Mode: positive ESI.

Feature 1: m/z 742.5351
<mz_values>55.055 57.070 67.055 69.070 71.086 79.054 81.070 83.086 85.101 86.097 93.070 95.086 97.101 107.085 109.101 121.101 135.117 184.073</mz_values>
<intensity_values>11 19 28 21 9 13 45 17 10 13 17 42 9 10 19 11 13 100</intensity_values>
<ann>"C4H7+" "C4H9+" "C5H7+" "C5H9+" "C5H11+" "C6H7+" "C6H9+" "C6H11+" "C6H13+" "C5H12N+" "C7H9+" "C7H11+" "C7H13+" "C8H11+" "C8H13+" "C9H13+" "C10H15+" "C5H15NO4P+"</ann>
-> Best ion formula, uncertain: C41H77NO8P+. Confidence 0.54. Eluted at 409 s.

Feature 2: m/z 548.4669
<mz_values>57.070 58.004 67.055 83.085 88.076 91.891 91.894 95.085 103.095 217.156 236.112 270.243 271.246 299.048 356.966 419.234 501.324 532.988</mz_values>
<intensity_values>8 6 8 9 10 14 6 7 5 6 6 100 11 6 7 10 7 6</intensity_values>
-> Low-mass fragments fit 95.085 C7H11+, 88.076 C4H10NO+, 83.085 C6H11+, 67.055 C5H7+. Formula candidates: C34H62NO4+, score 0.42. Eluted at 461 s.

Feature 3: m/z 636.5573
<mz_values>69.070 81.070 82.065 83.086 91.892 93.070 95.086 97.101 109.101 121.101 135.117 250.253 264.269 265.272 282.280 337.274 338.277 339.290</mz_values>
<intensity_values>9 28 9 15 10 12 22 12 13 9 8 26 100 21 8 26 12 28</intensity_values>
<ann>"C5H9+" "C6H9+" "" "C6H11+" "" "C7H9+" "C7H11+" "C7H13+" "C8H13+" "C9H13+" "C10H15+" "C17H32N+" "C18H34N+" "" "C18H36NO+" "C21H37O3+" "" "C21H39O3+"</ann>
-> Best ion formula, uncertain: C39H74NO5+. Confidence 0.74. Eluted at 471 s.

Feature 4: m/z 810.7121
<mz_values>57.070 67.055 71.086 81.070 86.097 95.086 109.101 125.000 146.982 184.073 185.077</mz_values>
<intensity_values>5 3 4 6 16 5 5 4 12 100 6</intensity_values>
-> Low-mass fragments fit 86.097 C5H12N+, 81.070 C6H9+. Eluted at 486 s.

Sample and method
Species: Homo sapiens
Instrument: Q Exactive
Material: human milk
Tags: Human milk, Breastmilk
